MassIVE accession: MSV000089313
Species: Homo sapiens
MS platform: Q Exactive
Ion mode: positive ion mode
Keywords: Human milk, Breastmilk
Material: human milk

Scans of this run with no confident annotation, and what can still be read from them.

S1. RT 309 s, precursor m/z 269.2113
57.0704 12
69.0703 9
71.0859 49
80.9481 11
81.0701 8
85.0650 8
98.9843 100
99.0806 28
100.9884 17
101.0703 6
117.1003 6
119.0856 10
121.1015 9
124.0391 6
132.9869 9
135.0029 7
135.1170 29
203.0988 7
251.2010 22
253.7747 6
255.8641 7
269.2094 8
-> Tentative composition C16H29O3+. Estimated probability 0.58.
Peak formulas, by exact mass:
57.0704 = C4H9+
69.0703 = C5H9+
71.0859 = C5H11+
81.0701 = C6H9+
85.0650 = C5H9O+
99.0806 = C6H11O+
119.0856 = C9H11+
121.1015 = C9H13+
135.1170 = C10H15+
251.2010 = C16H27O2+ (loss of H2O)
269.2094 = precursor

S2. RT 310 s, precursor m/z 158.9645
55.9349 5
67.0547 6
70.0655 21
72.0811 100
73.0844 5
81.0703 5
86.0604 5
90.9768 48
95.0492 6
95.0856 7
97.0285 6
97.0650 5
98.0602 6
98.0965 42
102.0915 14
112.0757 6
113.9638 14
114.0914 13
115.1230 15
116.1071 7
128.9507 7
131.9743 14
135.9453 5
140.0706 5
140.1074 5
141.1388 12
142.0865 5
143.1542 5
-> Likely inorganic or metal-containing ion. A better scan would help confirm this. Estimated probability 0.78.

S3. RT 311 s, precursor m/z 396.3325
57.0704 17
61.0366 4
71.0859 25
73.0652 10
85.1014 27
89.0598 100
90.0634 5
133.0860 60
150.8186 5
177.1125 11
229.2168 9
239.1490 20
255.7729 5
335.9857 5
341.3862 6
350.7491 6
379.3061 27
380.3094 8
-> [M+NH4]+ of C20H42O6; a weak lead is 2-[2-[2-[2-(2-decoxyethoxy)ethoxy]ethoxy]ethoxy]ethanol, CCCCCCCCCCOCCOCCOCCOCCOCCO or something close to it. Class: Organooxygen compounds. Estimated probability 0.52.
Peak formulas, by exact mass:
57.0704 = C4H9+
71.0859 = C5H11+
73.0652 = C4H9O+
85.1014 = C6H13+
89.0598 = C4H9O2+
133.0860 = C6H13O3+
177.1125 = C8H17O4+
239.1490 = C10H23O6+
379.3061 = C20H43O6+ (loss of NH3)
Candidates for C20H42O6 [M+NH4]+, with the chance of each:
0.52 2-[2-[2-[2-(2-decoxyethoxy)ethoxy]ethoxy]ethoxy]ethanol, CCCCCCCCCCOCCOCCOCCOCCOCCO
0.06 CCCCC(C)CCCCOCCOCCOCCOCCOCCO
0.05 CCCCCCC(C)CCOCCOCCOCCOCCOCCO
0.04 CC(C)CCCCCCCOCCOCCOCCOCCOCCO
0.04 CCCCCC(C)CCCOCCOCCOCCOCCOCCO
0.29 other
